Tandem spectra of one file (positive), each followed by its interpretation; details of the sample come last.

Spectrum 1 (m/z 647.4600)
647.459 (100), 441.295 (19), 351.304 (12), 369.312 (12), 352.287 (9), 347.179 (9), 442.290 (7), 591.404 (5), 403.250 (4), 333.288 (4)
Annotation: Ion formula probably C42H64O3P+. A better scan would help confirm this. Observed at 653 s.

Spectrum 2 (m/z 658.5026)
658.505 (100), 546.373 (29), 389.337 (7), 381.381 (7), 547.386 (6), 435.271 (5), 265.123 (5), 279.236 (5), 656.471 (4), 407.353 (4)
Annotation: Ion formula probably C38H69NNaO6+. Another ion of the same compound would help confirm this. Observed at 630 s.

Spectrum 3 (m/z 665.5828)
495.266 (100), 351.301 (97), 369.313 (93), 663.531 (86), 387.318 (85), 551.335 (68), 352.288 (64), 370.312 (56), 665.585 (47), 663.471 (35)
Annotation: Ion formula probably C40H77N2O5+. A better scan would help confirm this. Much of the strong signal is not assigned to this ion. Observed at 636 s.

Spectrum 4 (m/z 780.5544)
589.517 (100, C38H69O4+), 195.003 (66), 590.518 (55), 780.564 (43), 198.975 (36), 611.505 (29, C40H67O4+), 591.522 (22), 603.533 (14, C39H71O4+), 723.491 (14), 221.229 (13)
Annotation: Ion formula probably C44H79NO8P+. Class: Glycerophospholipids. Estimated probability 0.57. Observed at 668 s.

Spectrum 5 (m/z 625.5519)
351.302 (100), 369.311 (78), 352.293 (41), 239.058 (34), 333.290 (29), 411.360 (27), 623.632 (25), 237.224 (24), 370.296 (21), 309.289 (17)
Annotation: The ion is C37H73N2O5+. A better scan would help confirm this. Observed at 610 s.

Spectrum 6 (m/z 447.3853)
393.351 (100, C29H45+), 411.359 (20), 394.355 (19), 253.198 (18), 211.149 (17), 383.366 (17, C28H47+), 197.134 (15), 225.170 (13), 299.274 (13, C22H35+), 185.132 (13, C14H17+)
Annotation: Ion formula probably C29H51O3+. A better scan would help confirm this. Estimated probability 0.75. Observed at 629 s.
Possible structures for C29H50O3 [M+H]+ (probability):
- 9% 3,7,16-Trihydroxystigmast-5-ene, CCC(CCC(C)C1C(O)CC2C3C(O)C=C4CC(O)CCC4(C)C3CCC21C)C(C)C
- 4% CC(CCC(C)C1C(O)CC2C3CCC4CC(O)CCC4(C)C3CC(O)C21C)C1CC1C
- 87% something else

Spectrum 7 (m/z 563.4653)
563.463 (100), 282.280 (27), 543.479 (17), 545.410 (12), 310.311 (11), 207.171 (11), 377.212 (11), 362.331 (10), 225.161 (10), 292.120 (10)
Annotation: Ion formula probably C33H64NaO5+. Another ion of the same compound would help confirm this. Observed at 622 s.

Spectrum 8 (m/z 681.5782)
351.301 (100, C21H39N2O2+), 369.310 (87, C21H41N2O3+), 352.284 (70, C21H38NO3+), 681.579 (35, C40H77N2O6+ (precursor)), 370.310 (21, C25H40NO+), 679.534 (20), 379.310 (16), 395.326 (14, C23H43N2O3+), 387.323 (12, C21H43N2O4+), 396.324 (12)
Annotation: Ion formula probably C40H77N2O6+. Class: Carboxylic acids and derivatives. Estimated probability 0.81. Observed at 623 s.

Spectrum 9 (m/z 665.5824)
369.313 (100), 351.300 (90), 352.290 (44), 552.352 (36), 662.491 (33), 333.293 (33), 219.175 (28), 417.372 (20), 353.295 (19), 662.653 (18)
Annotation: Ion formula probably C40H77N2O5+. Observed at 606 s.

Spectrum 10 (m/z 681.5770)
351.301 (100, C21H39N2O2+), 369.310 (72, C21H41N2O3+), 352.287 (42, C24H36N2+•), 563.501 (39), 681.576 (32, C40H77N2O6+ (precursor)), 564.515 (29, C39H66NO+), 395.328 (22, C23H43N2O3+), 377.321 (19), 585.471 (17), 396.331 (16)
Annotation: Ion formula probably C40H77N2O6+. Estimated probability 0.90. Observed at 662 s.
Possible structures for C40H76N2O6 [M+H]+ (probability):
- 18% CCCCCCCCCCCCCC(CC(=O)NC(CCCN)C(=O)O)OC(=O)C(O)CCCCCCCCC1CC1CCCCCC
- 6% CCCCCCCCCCCCCC(CC(=O)NC(CCCN)C(=O)O)OC(=O)CC(O)CCCCCCCC1CC1CCCCCC
- 76% something else

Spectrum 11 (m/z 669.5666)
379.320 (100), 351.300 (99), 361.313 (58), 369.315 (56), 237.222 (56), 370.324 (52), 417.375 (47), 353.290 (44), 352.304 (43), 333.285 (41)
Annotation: Ion formula probably C40H77O7+. A better scan would help confirm this. Much of the strong signal is not assigned to this ion. Observed at 607 s.

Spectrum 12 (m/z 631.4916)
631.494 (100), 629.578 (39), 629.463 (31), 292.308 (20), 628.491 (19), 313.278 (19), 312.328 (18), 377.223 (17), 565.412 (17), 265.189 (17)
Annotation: Ion formula probably C37H68NaO6+. Another ion of the same compound would help confirm this. Observed at 616 s.

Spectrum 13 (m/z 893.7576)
429.374 (100, C29H49O2+), 430.376 (34), 283.264 (27, C18H35O2+), 309.278 (27, C20H37O2+), 284.267 (9), 431.380 (6), 310.282 (6), 540.245 (5), 539.241 (5), 219.140 (3)
Annotation: Ion formula probably C58H101O6+. Estimated probability 0.67. Observed at 603 s.

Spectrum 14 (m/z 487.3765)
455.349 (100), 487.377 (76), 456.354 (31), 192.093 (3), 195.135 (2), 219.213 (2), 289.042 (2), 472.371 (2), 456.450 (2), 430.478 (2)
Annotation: Ion formula probably C31H51O4+. A better scan would help confirm this. Observed at 600 s.

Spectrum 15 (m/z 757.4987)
195.005 (100), 563.503 (47, C36H67O4+), 564.510 (29), 283.265 (23), 603.529 (17, C37H72NaO4+), 309.279 (12, C20H37O2+), 565.513 (12), 755.603 (8), 585.490 (7), 589.527 (6)
Annotation: Ion formula probably C39H75NaO10P+. Observed at 639 s.

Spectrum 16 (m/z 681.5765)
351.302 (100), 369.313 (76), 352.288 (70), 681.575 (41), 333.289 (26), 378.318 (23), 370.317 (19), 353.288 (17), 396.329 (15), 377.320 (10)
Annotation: Ion formula probably C40H77N2O6+. A better scan would help confirm this. Observed at 592 s.

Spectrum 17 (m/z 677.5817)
377.316 (100, C23H41N2O2+), 395.327 (88, C23H43N2O3+), 378.305 (60), 351.298 (53), 369.308 (44), 677.579 (32, C41H77N2O5+ (precursor)), 352.284 (32, C21H38NO3+), 359.303 (29), 413.333 (25), 397.344 (23)
Annotation: [M+H]+ of C41H76N2O5; a weak lead is CCCCCC=CCC=CCCCCCCCCCC(=O)OC(CCCCCCCC)CCCCCCC(=O)NC(CCCN)C(=O)O or something close to it. Estimated probability 0.51. Observed at 603 s.
Possible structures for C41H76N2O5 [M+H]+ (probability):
- 13% CCCCCC=CCC=CCCCCCCCCCC(=O)OC(CCCCCCCC)CCCCCCC(=O)NC(CCCN)C(=O)O
- 3% CCCCCC=CCC=CCCCCCCCCCC(=O)OC(CCCCCCC)CCCCCCCC(=O)NC(CCCN)C(=O)O (in silico)
- 84% something else

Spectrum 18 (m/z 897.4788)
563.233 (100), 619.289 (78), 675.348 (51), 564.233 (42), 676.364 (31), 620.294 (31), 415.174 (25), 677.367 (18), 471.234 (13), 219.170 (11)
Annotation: Ion formula probably C53H69O12+. Observed at 645 s.

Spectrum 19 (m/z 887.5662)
887.573 (100, C55H75N4O6+ (precursor)), 609.271 (86, C35H37N4O6+), 610.278 (47, C35H38N4O6+•), 309.279 (42, C20H37O2+), 283.262 (35, C18H35O2+), 608.254 (28), 549.243 (21), 592.266 (15, C37H38NO6+), 607.254 (12, C35H35N4O6+), 284.266 (11)
Annotation: C55H75N4O6+; most likely C55H74N4O6 as [M+H]+. No structure assigned. Class: Tetrapyrroles and derivatives. Estimated probability 0.74. Observed at 607 s.
Possible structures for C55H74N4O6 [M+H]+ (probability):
- 20% Bacteriochlorophyll B, CC=C1c2cc3[nH]c4c(c3C)C(=O)C(C(=O)OC)c4c3nc(cc4[nH]c(cc(n2)C1C)c(C(C)=O)c4C)C(C)C3CCC(=O)OCC=C(C)CCCC(C)CCCC(C)CCCC(C)C
- 4% C=Cc1c2[nH]c(c1C)C=C1NC(=C3c4[nH]c(c(C)c4C(=O)C3C(=O)OC)C=c3[nH]c(c(C=O)c3CC)=C2)C(CCC(=O)OCC=C(C)CCCC(C)CCCC(C)CCCC(C)C)C1C
- 3% C=Cc1c(C)c2cc3nc(c4c5[nH]c(cc6nc(cc1[nH]2)C(CO)=C6CC)c(C)c5C(O)=C4C(=O)OC)C(CCC(=O)OCC=C(C)CCCC(C)CCCC(C)CCCC(C)C)C3C
- 3% C=Cc1c(=CO)c2cc3nc(c4c5nc(cc6[nH]c(cc1[nH]2)c(C)c6CC)=C(C)C5=C(O)C4C(=O)OC)C(CCC(=O)OCC=C(C)CCCC(C)CCCC(C)CCCC(C)C)C3C
- 70% something else

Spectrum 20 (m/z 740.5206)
603.535 (100, C39H71O4+), 589.518 (14, C38H69O4+), 265.254 (10, C18H33O+), 604.538 (6), 577.518 (5, C37H69O4+), 599.501 (4, C39H67O4+), 339.290 (4, C21H39O3+), 308.296 (4), 549.484 (2), 247.243 (2)
Annotation: Ion formula probably C41H75NO8P+. A better scan would help confirm this. Estimated probability 0.74. Observed at 591 s.

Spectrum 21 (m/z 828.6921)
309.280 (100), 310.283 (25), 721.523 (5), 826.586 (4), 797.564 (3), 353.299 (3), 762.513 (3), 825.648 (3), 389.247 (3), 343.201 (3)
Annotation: The ion is C48H94NO9+. A better scan would help confirm this. Observed at 632 s.

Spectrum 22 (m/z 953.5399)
563.229 (100), 619.290 (52), 675.355 (42), 731.409 (40, C49H56NaO4+), 564.231 (36), 676.351 (21, C43H47N3NaO3+), 620.291 (19), 732.415 (13), 415.173 (9), 565.243 (8)
Annotation: Ion formula probably C56H74N4NaO8+. Another ion of the same compound would help confirm this. Estimated probability 0.66. Observed at 645 s.

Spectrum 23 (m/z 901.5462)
901.546 (100, C55H73N4O7+ (precursor)), 593.276 (52, C35H37N4O5+), 533.254 (21), 594.278 (17), 592.266 (13, C35H36N4O5+•), 534.257 (8), 591.269 (8), 309.284 (6), 595.287 (5), 297.275 (3)
Annotation: Ion formula probably C55H73N4O7+. Class: Tetrapyrroles and derivatives. Estimated probability 0.87. Observed at 643 s.

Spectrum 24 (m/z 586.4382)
474.314 (100, C28H45NO3P+), 418.250 (32, C24H37NO3P+), 530.377 (31, C32H53NO3P+), 475.319 (30), 531.378 (9), 419.255 (8), 586.439 (3, C36H61NO3P+ (precursor)), 362.185 (3), 476.319 (2), 343.232 (2)
Annotation: C36H61NO3P+; most likely C36H60NO3P as [M+H]+. No structure assigned. Class: Benzene and substituted derivatives. Estimated probability 0.82. Observed at 643 s.
Possible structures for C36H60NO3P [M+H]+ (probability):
- 11% CCCCN(CCCC)P(=O)(Oc1ccc(C(C)(C)C)cc1C(C)(C)C)Oc1ccc(C(C)(C)C)cc1C(C)(C)C (in silico)
- 3% CC(C)(C)c1cc(C(C)(C)C)c(OP(N)(=O)Oc2c(C(C)(C)C)cc(C(C)(C)C)cc2C(C)(C)C)c(C(C)(C)C)c1 (in silico)
- 86% something else

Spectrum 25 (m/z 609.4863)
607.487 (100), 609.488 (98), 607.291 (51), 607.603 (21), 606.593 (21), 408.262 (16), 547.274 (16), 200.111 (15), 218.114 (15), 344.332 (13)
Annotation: Ion formula probably C40H65O4+. Observed at 615 s.

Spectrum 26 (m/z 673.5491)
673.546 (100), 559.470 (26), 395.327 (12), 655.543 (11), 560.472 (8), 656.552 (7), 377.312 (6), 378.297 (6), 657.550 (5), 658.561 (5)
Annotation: The ion is C39H74N2NaO5+. Another ion of the same compound would help confirm this. Observed at 661 s.

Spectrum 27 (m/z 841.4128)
563.226 (100, C32H35O9+), 619.288 (48, C36H43O9+), 415.187 (31), 564.230 (27), 620.284 (25, C32H44O12+•), 675.353 (18, C40H51O9+), 265.192 (14), 319.217 (13), 275.200 (13, C18H27O2+), 192.114 (13, C12H16O2+•)
Annotation: [M+H]+ of C49H60O12; best candidate, uncertain: CC(C)(C)c1cc(CCC(=O)OCC(COC(=O)CCc2ccc(O)cc2)(COC(=O)CCc2ccc(O)cc2)COC(=O)CCc2ccc(O)cc2)cc(C(C)(C)C)c1O. Class: Carboxylic acids and derivatives. A better scan would help confirm this. Estimated probability 0.59. Observed at 646 s.
Possible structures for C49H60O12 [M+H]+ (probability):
- 59% CC(C)(C)c1cc(CCC(=O)OCC(COC(=O)CCc2ccc(O)cc2)(COC(=O)CCc2ccc(O)cc2)COC(=O)CCc2ccc(O)cc2)cc(C(C)(C)C)c1O
- 41% something else

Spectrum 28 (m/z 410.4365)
410.438 (100, C27H56NO+ (precursor)), 340.358 (17, C22H46NO+), 341.357 (3), 278.292 (1), 327.213 (1), 368.391 (1), 173.129 (1), 203.184 (1), 273.265 (1), 366.385 (1)
Annotation: C27H56NO+; most likely C27H55NO as [M+H]+. No structure assigned. Class: Fatty Acyls. A better scan would help confirm this. Estimated probability 0.89. Observed at 640 s.
Possible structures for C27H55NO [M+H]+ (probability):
- 12% N-nonyloctadecanamide, CCCCCCCCCCCCCCCCCC(=O)NCCCCCCCCC
- 4% N-(7-methyloctyl)octadecanamide, CCCCCCCCCCCCCCCCCC(=O)NCCCCCCC(C)C
- 84% something else

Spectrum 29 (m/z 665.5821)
351.300 (100, C21H39N2O2+), 352.283 (81, C21H38NO3+), 369.310 (76, C21H41N2O3+), 333.292 (47), 370.316 (25), 665.586 (25, C40H77N2O5+ (precursor)), 411.360 (20, C24H47N2O3+), 383.327 (17, C22H43N2O3+), 237.224 (16), 663.439 (13)
Annotation: Ion formula probably C40H77N2O5+. A better scan would help confirm this. Estimated probability 0.82. Observed at 666 s.
Possible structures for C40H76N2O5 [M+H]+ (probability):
- 6% CCCCCCCCCCCCCC(CC(=O)NC(CCCN)C(=O)O)OC(=O)CCCCCCCCCC1CC1CCCCCC
- 4% CCCCCCCCCC=CCCCCCCCC(=O)OC(CCCCCCCC)CCCCCCC(=O)NC(CCCN)C(=O)O
- 90% something else

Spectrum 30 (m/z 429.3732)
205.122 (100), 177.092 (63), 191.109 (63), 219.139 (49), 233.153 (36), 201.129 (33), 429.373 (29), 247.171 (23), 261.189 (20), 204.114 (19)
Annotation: The ion is C29H49O2+. A better scan would help confirm this. Observed at 602 s.

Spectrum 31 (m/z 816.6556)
636.591 (100, C40H78NO4+), 637.594 (77, C44H77O2+), 280.263 (41, C18H34NO+), 356.353 (24, C22H46NO2+), 262.250 (21), 619.582 (21, C44H75O+), 654.603 (16, C40H80NO5+), 618.583 (13, C40H76NO3+), 655.607 (13), 601.580 (13, C40H75NO2+•)
Annotation: Tentatively the lipid HexCer 40:1;O4 (C46H89NO10, [M+H]+). Estimated probability 0.61. Observed at 649 s.

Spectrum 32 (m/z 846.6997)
283.264 (100, C18H35O2+), 309.279 (85, C20H37O2+), 807.999 (66), 310.283 (25), 284.265 (18), 184.075 (10, C12H10NO+), 603.540 (10), 705.497 (6), 831.627 (6), 844.610 (5)
Annotation: C48H96NO10+; most likely C48H92O10 as [M+NH4]+. No structure assigned. Estimated probability 0.70. Observed at 611 s.

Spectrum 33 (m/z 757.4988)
195.003 (100, C3H9NaO6P+), 563.502 (32), 299.062 (17), 564.505 (16), 603.527 (14), 359.027 (12), 355.072 (11), 239.096 (11), 415.043 (11), 196.007 (10)
Annotation: Ion formula probably C39H75NaO10P+. Observed at 670 s.

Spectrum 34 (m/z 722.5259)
705.499 (100, C45H70O4P+), 579.360 (74, C36H52O4P+), 706.502 (59), 453.216 (26), 578.524 (23), 580.359 (21), 707.508 (14), 454.222 (11), 577.517 (10), 327.084 (8)
Annotation: Ion formula probably C45H73NO4P+. Another ion of the same compound would help confirm this. Estimated probability 0.54. Observed at 673 s.

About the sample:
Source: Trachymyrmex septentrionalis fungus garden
Mass spectrometer: maXis
Run details: material: fungus garden; extract: dichloromethane/methanol; method: C18 reversed phase, ESI, maXis Q-TOF
Title: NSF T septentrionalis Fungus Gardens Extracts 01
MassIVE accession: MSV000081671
